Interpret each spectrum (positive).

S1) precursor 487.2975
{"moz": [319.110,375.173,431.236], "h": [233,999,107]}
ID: Tentatively CC(C)(C)c1cc2c(c(C(C)(C)C)c1)OP(=O)(O)Oc1c(cc(C(C)(C)C)cc1C(C)(C)C)C2 (C29H43O4P, [M+H]+). Class: Organic phosphoric acids and derivatives. Observed at 5.4 min.
Ranked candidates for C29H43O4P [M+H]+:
CC(C)(C)c1cc2c(c(C(C)(C)C)c1)OP(=O)(O)Oc1c(cc(C(C)(C)C)cc1C(C)(C)C)C2 (0.54)
CC(C)(C)c1ccc2c(C(C)(C)C)c1Cc1c(C(C)(C)C)ccc(c1C(C)(C)C)OP(=O)(O)O2 (0.04)
COP1(=O)Oc2c(cc(C(C)(C)C)cc2C(C)(C)C)-c2cc(C(C)(C)C)cc(C(C)(C)C)c2O1 (0.04)
CC(C)(C)c1cc2c(c(C(C)(C)C)c1)Cc1c(cc(C(C)(C)C)cc1C(C)(C)C)OP(=O)(O)O2 (0.04)
not listed (0.34)
Peaks:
m/z 319.110 C17H20O4P+
m/z 375.173 C21H28O4P+
m/z 431.236 C25H36O4P+ (loss of C4H8)

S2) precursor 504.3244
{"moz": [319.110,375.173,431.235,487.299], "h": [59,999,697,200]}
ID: Ion formula probably C29H47NO4P+. Observed at 5.6 min.
Ranked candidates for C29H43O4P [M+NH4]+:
CC(C)(C)c1cc2c(c(C(C)(C)C)c1)OP(=O)(O)Oc1c(cc(C(C)(C)C)cc1C(C)(C)C)C2 (0.47)
not listed (0.53)
Peaks:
m/z 319.110 C17H20O4P+
m/z 375.173 C21H28O4P+
m/z 431.235 C25H36O4P+ (loss of C4H11N)
m/z 487.299 C29H44O4P+ (loss of NH3)

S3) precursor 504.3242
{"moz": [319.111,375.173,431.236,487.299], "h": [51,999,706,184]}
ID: Ion formula probably C29H47NO4P+. Observed at 6.0 min.
Ranked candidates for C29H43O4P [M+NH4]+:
CC(C)(C)c1cc2c(c(C(C)(C)C)c1)OP(=O)(O)Oc1c(cc(C(C)(C)C)cc1C(C)(C)C)C2 (0.47)
not listed (0.53)
Peaks:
m/z 319.111 C17H20O4P+
m/z 375.173 C21H28O4P+
m/z 431.236 C25H36O4P+ (loss of C4H11N)
m/z 487.299 C29H44O4P+ (loss of NH3)

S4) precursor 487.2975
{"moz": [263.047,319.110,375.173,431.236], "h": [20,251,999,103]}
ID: Tentatively CC(C)(C)c1cc2c(c(C(C)(C)C)c1)OP(=O)(O)Oc1c(cc(C(C)(C)C)cc1C(C)(C)C)C2 (C29H43O4P, [M+H]+). Class: Organic phosphoric acids and derivatives. Observed at 5.6 min.
Ranked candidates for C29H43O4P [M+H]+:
CC(C)(C)c1cc2c(c(C(C)(C)C)c1)OP(=O)(O)Oc1c(cc(C(C)(C)C)cc1C(C)(C)C)C2 (0.54)
CC(C)(C)c1ccc2c(C(C)(C)C)c1Cc1c(C(C)(C)C)ccc(c1C(C)(C)C)OP(=O)(O)O2 (0.04)
COP1(=O)Oc2c(cc(C(C)(C)C)cc2C(C)(C)C)-c2cc(C(C)(C)C)cc(C(C)(C)C)c2O1 (0.04)
CC(C)(C)c1cc2c(c(C(C)(C)C)c1)Cc1c(cc(C(C)(C)C)cc1C(C)(C)C)OP(=O)(O)O2 (0.04)
not listed (0.34)
Peaks:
m/z 319.110 C17H20O4P+
m/z 375.173 C21H28O4P+
m/z 431.236 C25H36O4P+ (loss of C4H8)

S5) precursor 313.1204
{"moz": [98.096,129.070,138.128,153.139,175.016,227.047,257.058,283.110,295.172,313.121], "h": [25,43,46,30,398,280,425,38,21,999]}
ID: Losses from the precursor: C4H8 to 257.058. Low-mass fragments fit 138.128 C9H16N+, 129.070 C10H9+, 98.096 C6H12N+. Ranked ion formulas (unconfirmed): C17H17N2O4+ (score 0.08, explains 84%). Observed at 4.9 min.

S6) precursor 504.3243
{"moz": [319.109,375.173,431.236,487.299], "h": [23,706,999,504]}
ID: Ion formula probably C29H47NO4P+. Observed at 5.3 min.
Ranked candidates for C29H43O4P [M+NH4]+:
CC(C)(C)c1cc2c(c(C(C)(C)C)c1)OP(=O)(O)Oc1c(cc(C(C)(C)C)cc1C(C)(C)C)C2 (0.47)
not listed (0.53)
Peaks:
m/z 375.173 C21H28O4P+
m/z 431.236 C25H36O4P+ (loss of C4H11N)
m/z 487.299 C29H44O4P+ (loss of NH3)

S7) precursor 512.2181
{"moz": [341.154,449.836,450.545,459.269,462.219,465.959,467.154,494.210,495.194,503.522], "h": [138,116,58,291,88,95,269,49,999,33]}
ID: Losses from the precursor: NH3 to 495.194. Ranked ion formulas (unconfirmed): C27H34N3O5S+ (score 0.16, explains 47%). Observed at 4.5 min.

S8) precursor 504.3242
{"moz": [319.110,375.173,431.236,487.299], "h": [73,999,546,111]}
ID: Ion formula probably C29H47NO4P+. Observed at 5.2 min.
Ranked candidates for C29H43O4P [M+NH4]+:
CC(C)(C)c1cc2c(c(C(C)(C)C)c1)OP(=O)(O)Oc1c(cc(C(C)(C)C)cc1C(C)(C)C)C2 (0.47)
not listed (0.53)
Peaks:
m/z 319.110 C17H20O4P+
m/z 375.173 C21H28O4P+
m/z 431.236 C25H36O4P+ (loss of C4H11N)
m/z 487.299 C29H44O4P+ (loss of NH3)

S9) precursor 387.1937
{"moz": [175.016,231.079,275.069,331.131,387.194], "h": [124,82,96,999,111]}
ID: Losses from the precursor: C4H8 to 331.131. Ranked ion formulas (unconfirmed): C19H32O6P+ (score 0.30, explains 100%). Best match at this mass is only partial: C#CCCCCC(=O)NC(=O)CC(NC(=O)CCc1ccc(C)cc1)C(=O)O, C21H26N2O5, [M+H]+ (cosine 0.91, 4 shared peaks). Observed at 4.8 min.

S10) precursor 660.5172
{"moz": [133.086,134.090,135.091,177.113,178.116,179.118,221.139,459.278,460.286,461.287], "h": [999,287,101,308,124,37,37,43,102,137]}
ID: Ion formula probably C33H72NO11+. What was isolated is the M+2 isotope of that ion. Observed at 7.3 min.

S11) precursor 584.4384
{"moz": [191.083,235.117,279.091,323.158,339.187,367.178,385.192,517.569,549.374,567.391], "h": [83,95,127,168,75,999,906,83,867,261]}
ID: The ion is C29H62NO10+. A better scan would help confirm this. Much of the strong signal is not assigned to this ion. Observed at 7.3 min.

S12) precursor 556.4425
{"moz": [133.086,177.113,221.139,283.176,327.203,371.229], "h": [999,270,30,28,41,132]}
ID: [M+NH4]+ of C28H58O9; a weak lead is Octaethylene glycol monododecyl ether, CCCCCCCCCCCCOCCOCCOCCOCCOCCOCCOCCOCCO or something close to it. Class: Organooxygen compounds. Observed at 7.0 min.
Ranked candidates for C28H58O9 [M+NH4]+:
Octaethylene glycol monododecyl ether, CCCCCCCCCCCCOCCOCCOCCOCCOCCOCCOCCOCCO (0.68)
not listed (0.32)
Peaks:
m/z 133.086 C6H13O3+
m/z 177.113 C8H17O4+
m/z 327.203 C14H31O8+
m/z 371.229 C16H35O9+

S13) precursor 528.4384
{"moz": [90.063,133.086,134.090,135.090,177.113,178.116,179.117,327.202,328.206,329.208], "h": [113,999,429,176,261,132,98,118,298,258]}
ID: Ion formula probably C27H60NO8+. What was isolated is the M+2 isotope of that ion. Observed at 7.6 min.

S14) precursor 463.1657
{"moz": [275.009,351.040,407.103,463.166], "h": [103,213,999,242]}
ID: Losses from the precursor: C4H8 to 407.103. Ranked ion formulas (unconfirmed): C21H27N4O6S+ (score 0.09, explains 100%). Observed at 4.4 min.

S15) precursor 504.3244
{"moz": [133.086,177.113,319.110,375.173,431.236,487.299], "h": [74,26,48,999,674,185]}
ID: Ion formula probably C29H47NO4P+. Observed at 5.8 min.
Ranked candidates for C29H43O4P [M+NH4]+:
CC(C)(C)c1cc2c(c(C(C)(C)C)c1)OP(=O)(O)Oc1c(cc(C(C)(C)C)cc1C(C)(C)C)C2 (0.47)
not listed (0.53)
Peaks:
m/z 319.110 C17H20O4P+
m/z 375.173 C21H28O4P+
m/z 431.236 C25H36O4P+ (loss of C4H11N)
m/z 487.299 C29H44O4P+ (loss of NH3)

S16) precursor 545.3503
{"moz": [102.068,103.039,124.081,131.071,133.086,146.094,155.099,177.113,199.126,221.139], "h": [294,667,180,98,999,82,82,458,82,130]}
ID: Ion formula probably C31H50N2O4P+. Another ion of the same compound would help confirm this. Observed at 5.2 min.

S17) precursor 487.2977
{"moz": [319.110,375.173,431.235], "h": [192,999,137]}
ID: Tentatively CC(C)(C)c1cc2c(c(C(C)(C)C)c1)OP(=O)(O)Oc1c(cc(C(C)(C)C)cc1C(C)(C)C)C2 (C29H43O4P, [M+H]+). Observed at 5.0 min.
Ranked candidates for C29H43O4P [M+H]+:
CC(C)(C)c1cc2c(c(C(C)(C)C)c1)OP(=O)(O)Oc1c(cc(C(C)(C)C)cc1C(C)(C)C)C2 (0.53)
CC(C)(C)c1ccc2c(C(C)(C)C)c1Cc1c(C(C)(C)C)ccc(c1C(C)(C)C)OP(=O)(O)O2 (0.04)
COP1(=O)Oc2c(cc(C(C)(C)C)cc2C(C)(C)C)-c2cc(C(C)(C)C)cc(C(C)(C)C)c2O1 (0.04)
CC(C)(C)c1cc2c(c(C(C)(C)C)c1)Cc1c(cc(C(C)(C)C)cc1C(C)(C)C)OP(=O)(O)O2 (0.04)
not listed (0.35)
Peaks:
m/z 319.110 C17H20O4P+
m/z 375.173 C21H28O4P+
m/z 431.235 C25H36O4P+ (loss of C4H8)

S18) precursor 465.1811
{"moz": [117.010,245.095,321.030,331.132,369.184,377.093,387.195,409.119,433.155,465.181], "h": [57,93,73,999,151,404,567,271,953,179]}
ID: Losses from the precursor: CH4O to 433.155, C4H8 to 409.119. Ranked ion formulas (unconfirmed): C21H29N4O6S+ (score 0.16, explains 100%). Observed at 4.5 min.

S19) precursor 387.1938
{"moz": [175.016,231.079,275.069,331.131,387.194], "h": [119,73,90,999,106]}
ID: Losses from the precursor: C4H8 to 331.131. Ranked ion formulas (unconfirmed): C19H32O6P+ (score 0.29, explains 100%); C18H31N2O5S+ (score 0.10, explains 100%). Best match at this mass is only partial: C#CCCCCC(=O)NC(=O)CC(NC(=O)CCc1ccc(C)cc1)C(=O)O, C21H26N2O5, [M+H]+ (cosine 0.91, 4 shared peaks). Observed at 4.4 min.

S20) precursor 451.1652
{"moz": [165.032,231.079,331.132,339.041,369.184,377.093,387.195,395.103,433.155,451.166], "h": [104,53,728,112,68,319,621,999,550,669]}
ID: Losses from the precursor: H2O to 433.155, C4H8 to 395.103. Ranked ion formulas (unconfirmed): C21H28N2O7P+ (score 0.10, explains 98%). Observed at 5.0 min.

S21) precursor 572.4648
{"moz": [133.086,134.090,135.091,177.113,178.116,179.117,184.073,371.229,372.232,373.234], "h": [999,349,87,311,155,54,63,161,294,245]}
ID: C29H64NO9+; most likely C29H60O9 as [M+NH4]+. No structure assigned. What was isolated is the M+2 isotope of that ion. Observed at 7.5 min.

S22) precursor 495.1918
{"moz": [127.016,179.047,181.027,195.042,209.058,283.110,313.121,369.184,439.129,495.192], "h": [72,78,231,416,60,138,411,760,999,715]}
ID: Losses from the precursor: C4H8 to 439.129. Ranked ion formulas (unconfirmed): C21H37O9P2+ (score 0.16, explains 100%). Observed at 4.5 min.

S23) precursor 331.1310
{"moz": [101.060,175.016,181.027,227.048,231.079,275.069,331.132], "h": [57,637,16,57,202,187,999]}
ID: Ion formula probably C15H24O6P+. Observed at 4.6 min.
Ranked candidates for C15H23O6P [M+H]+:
CCCCOP(=O)(OCC1(CO)COC1)Oc1ccccc1 (in silico) (0.15)
not listed (0.85)
Peaks:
m/z 101.060 C5H9O2+
m/z 175.016 C6H8O4P+
m/z 227.048 C10H12O4P+
m/z 231.079 C10H16O4P+
m/z 275.069 C11H16O6P+ (loss of C4H8)
m/z 331.132 C15H24O6P+ (precursor)

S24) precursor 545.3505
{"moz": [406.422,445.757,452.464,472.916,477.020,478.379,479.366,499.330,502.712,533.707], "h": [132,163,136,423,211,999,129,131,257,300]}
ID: Ion formula probably C31H50N2O4P+. Another ion of the same compound would help confirm this. Observed at 6.0 min.

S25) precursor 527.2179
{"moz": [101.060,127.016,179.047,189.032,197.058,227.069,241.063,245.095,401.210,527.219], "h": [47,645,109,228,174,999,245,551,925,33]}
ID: C22H41O10P2+; most likely C22H40O10P2 as [M+H]+. No structure assigned. Observed at 4.5 min.
Ranked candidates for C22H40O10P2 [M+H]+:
COP(=O)(OC)OCC(CO)(CO)COP(=O)(OC)Oc1ccc(C(C)(C)C)cc1C(C)(C)C (in silico) (0.14)
not listed (0.86)
Peaks:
m/z 101.060 C5H9O2+
m/z 127.016 C2H8O4P+
m/z 179.047 C6H12O4P+
m/z 189.032 C7H10O4P+
m/z 401.210 C20H34O6P+
m/z 527.219 C22H41O10P2+ (precursor)

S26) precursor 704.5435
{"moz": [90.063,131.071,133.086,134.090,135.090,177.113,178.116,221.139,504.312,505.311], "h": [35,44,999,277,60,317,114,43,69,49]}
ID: Ion formula probably C35H76NO12+. What was isolated is the M+2 isotope of that ion. Observed at 7.3 min.

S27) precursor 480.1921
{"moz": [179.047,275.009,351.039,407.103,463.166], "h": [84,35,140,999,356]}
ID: Losses from the precursor: NH3 to 463.166. Ranked ion formulas (unconfirmed): C29H26N3O4+ (score 0.52, explains 86%); C24H31N3NaO4S+ (score 0.28, explains 93%). Assuming C29H26N3O4+: main product ions: 463.166 C29H23N2O4+, 407.103 C25H15N2O4+. Observed at 4.4 min.

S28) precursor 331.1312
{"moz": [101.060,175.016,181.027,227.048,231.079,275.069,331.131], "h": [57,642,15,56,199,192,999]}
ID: Ion formula probably C15H24O6P+. Observed at 4.5 min.
Ranked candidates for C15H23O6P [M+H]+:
CCCCOP(=O)(OCC1(CO)COC1)Oc1ccccc1 (in silico) (0.15)
not listed (0.85)
Peaks:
m/z 101.060 C5H9O2+
m/z 175.016 C6H8O4P+
m/z 227.048 C10H12O4P+
m/z 231.079 C10H16O4P+
m/z 275.069 C11H16O6P+ (loss of C4H8)
m/z 331.131 C15H24O6P+ (precursor)

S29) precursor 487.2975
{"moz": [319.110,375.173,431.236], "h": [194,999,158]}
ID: Tentatively CC(C)(C)c1cc2c(c(C(C)(C)C)c1)OP(=O)(O)Oc1c(cc(C(C)(C)C)cc1C(C)(C)C)C2 (C29H43O4P, [M+H]+). Class: Organic phosphoric acids and derivatives. Observed at 5.7 min.
Ranked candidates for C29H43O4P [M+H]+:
CC(C)(C)c1cc2c(c(C(C)(C)C)c1)OP(=O)(O)Oc1c(cc(C(C)(C)C)cc1C(C)(C)C)C2 (0.54)
CC(C)(C)c1ccc2c(C(C)(C)C)c1Cc1c(C(C)(C)C)ccc(c1C(C)(C)C)OP(=O)(O)O2 (0.04)
COP1(=O)Oc2c(cc(C(C)(C)C)cc2C(C)(C)C)-c2cc(C(C)(C)C)cc(C(C)(C)C)c2O1 (0.04)
CC(C)(C)c1cc2c(c(C(C)(C)C)c1)Cc1c(cc(C(C)(C)C)cc1C(C)(C)C)OP(=O)(O)O2 (0.04)
not listed (0.34)
Peaks:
m/z 319.110 C17H20O4P+
m/z 375.173 C21H28O4P+
m/z 431.236 C25H36O4P+ (loss of C4H8)

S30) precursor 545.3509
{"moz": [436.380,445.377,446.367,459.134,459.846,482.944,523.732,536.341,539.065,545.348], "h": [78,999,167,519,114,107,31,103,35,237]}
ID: Ion formula probably C31H50N2O4P+. Another ion of the same compound would help confirm this. Observed at 5.5 min.

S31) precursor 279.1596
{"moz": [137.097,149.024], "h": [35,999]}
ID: [M+H]+ of C16H22O4; a weak lead is Dibutyl phthalate, CCCCOC(=O)c1ccccc1C(=O)OCCCC or something close to it. Class: Benzene and substituted derivatives. Observed at 7.5 min.
Ranked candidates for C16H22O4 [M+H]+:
Dibutyl phthalate, CCCCOC(=O)c1ccccc1C(=O)OCCCC (0.51)
Diisobutyl phthalate, CC(C)COC(=O)c1ccccc1C(=O)OCC(C)C (0.07)
MEHP, CCCCC(CC)COC(=O)c1ccccc1C(=O)O (0.05)
not listed (0.37)
Peaks:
m/z 149.024 C8H5O3+

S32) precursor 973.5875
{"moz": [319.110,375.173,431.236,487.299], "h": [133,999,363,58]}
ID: Ion formula probably C58H87O8P2+. Observed at 6.0 min.
Ranked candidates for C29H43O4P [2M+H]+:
CC(C)(C)c1cc2c(c(C(C)(C)C)c1)OP(=O)(O)Oc1c(cc(C(C)(C)C)cc1C(C)(C)C)C2 (0.30)
not listed (0.70)

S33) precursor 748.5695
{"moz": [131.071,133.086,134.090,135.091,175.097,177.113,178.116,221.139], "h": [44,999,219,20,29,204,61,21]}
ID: C37H80NO13+; most likely C37H76O13 as [M+NH4]+. No structure assigned. What was isolated is the M+2 isotope of that ion. Observed at 7.1 min.

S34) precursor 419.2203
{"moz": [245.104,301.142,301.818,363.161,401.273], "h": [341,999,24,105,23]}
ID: Ranked ion formulas (unconfirmed): C19H35N2O6S+ (score 0.12, explains 81%). Observed at 4.5 min.

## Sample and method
Sample origin: Homo sapiens
Mass spectrometer: LTQ Velos ETD
This injection: material: cerebrospinal fluid; method: lipidomics LC-MS/MS positive mode; clinical group: reference population (no known metabolic disease)
Project: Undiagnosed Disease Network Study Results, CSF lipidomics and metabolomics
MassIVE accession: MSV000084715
